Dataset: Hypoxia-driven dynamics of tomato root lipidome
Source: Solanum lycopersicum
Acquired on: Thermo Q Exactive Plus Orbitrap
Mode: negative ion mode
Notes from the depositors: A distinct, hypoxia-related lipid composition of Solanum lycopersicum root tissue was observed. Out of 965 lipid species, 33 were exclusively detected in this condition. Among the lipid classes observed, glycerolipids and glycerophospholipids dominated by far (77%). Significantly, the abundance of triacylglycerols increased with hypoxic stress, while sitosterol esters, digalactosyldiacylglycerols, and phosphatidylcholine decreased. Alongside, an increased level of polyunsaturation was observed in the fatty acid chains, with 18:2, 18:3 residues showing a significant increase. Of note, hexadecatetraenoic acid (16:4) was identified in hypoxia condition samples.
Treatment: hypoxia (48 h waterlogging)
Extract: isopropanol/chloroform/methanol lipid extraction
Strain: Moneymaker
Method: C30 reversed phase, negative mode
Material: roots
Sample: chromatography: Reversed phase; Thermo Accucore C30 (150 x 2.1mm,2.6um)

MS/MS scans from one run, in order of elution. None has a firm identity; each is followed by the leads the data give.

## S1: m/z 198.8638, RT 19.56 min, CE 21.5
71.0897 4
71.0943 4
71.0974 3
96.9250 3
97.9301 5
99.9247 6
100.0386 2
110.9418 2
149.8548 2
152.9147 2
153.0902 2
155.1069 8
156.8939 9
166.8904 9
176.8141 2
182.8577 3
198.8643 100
Likely inorganic or metal-containing ion. Confidence 0.80.

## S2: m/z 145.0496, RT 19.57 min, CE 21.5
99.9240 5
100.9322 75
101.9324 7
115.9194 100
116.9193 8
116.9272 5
Likely inorganic or metal-containing ion. Confidence 0.80. The spectrum may be mixed.

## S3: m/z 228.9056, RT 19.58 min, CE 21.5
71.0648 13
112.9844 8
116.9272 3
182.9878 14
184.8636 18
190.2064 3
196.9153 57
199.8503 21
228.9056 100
Likely inorganic or metal-containing ion. Confidence 0.80.

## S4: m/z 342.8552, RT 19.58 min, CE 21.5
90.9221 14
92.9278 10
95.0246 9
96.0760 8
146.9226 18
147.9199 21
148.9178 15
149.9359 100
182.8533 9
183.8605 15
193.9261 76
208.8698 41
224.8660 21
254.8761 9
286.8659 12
Likely inorganic or metal-containing ion. Confidence 0.80.

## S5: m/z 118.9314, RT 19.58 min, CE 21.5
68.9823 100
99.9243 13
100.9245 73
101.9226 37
Likely inorganic or metal-containing ion. Confidence 0.80. The spectrum may be mixed.

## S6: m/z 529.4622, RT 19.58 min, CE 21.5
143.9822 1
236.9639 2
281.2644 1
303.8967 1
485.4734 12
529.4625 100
Ion formula probably C35H61O3-. Confidence 0.59.

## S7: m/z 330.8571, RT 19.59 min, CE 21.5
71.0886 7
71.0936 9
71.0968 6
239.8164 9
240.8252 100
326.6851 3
Likely inorganic or metal-containing ion. Confidence 0.80.

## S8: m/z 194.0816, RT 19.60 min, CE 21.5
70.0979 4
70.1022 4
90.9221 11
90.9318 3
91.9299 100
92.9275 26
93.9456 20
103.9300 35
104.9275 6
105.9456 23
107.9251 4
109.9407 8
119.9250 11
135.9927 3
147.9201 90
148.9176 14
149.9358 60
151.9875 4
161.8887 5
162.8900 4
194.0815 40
Likely inorganic or metal-containing ion. Confidence 0.80. The spectrum may be mixed.

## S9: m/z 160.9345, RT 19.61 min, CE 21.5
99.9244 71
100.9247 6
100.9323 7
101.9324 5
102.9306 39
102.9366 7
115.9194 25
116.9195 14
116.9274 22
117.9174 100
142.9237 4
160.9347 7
Likely inorganic or metal-containing ion. Confidence 0.80. The spectrum may be mixed.

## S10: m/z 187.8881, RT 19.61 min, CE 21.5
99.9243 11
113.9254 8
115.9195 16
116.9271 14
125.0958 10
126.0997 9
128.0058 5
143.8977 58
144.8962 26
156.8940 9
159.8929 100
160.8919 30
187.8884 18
Likely inorganic or metal-containing ion. Confidence 0.80.

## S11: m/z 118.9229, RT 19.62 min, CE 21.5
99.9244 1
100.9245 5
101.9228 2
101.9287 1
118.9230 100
Likely inorganic or metal-containing ion. Confidence 0.80.

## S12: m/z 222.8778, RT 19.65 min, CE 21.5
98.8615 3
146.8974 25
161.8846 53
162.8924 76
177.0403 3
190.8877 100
Likely inorganic or metal-containing ion. Confidence 0.80.

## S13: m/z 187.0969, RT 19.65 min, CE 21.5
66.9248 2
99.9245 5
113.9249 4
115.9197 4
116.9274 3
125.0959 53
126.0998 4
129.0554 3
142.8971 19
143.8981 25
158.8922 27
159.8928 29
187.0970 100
Likely inorganic or metal-containing ion. A better scan would help confirm this. Confidence 0.78.

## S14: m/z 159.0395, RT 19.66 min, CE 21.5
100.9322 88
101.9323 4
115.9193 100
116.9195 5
Likely inorganic or metal-containing ion. Confidence 0.80. The spectrum may be mixed.

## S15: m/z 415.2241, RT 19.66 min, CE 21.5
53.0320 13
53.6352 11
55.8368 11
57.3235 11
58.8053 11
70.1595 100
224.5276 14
Ion formula probably C23H31N2O5-. A better scan would help confirm this. Some main peaks are unassigned, so the spectrum may be mixed.

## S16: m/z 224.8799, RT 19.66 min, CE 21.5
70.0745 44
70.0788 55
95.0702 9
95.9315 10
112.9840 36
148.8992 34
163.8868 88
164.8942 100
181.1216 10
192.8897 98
Likely inorganic or metal-containing ion. Confidence 0.80.

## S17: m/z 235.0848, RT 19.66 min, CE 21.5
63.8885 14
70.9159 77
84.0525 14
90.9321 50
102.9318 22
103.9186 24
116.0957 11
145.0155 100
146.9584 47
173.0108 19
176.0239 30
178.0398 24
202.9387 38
Likely inorganic or metal-containing ion. A better scan would help confirm this. Confidence 0.78.

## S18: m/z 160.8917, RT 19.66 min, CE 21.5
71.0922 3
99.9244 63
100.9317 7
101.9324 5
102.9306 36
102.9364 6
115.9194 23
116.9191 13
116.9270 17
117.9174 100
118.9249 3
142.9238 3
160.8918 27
Likely inorganic or metal-containing ion. Confidence 0.80. The spectrum may be mixed.

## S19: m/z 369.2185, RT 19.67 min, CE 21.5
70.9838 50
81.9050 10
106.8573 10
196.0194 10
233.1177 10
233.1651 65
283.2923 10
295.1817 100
Ion formula probably C22H29N2O3-. A better scan would help confirm this. Confidence 0.86.
